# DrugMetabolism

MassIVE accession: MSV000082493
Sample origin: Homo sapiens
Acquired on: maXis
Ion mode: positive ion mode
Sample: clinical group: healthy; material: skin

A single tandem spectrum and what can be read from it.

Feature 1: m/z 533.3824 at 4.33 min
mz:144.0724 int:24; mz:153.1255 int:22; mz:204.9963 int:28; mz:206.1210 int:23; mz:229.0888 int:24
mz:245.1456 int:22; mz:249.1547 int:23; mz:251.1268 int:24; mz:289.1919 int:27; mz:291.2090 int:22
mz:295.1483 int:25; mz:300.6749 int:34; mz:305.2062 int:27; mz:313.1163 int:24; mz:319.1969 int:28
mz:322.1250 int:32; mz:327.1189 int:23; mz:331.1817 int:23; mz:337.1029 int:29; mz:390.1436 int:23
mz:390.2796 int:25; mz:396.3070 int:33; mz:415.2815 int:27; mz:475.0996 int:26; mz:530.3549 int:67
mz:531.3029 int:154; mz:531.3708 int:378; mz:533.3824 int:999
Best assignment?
Ion formula probably C32H53O6+.
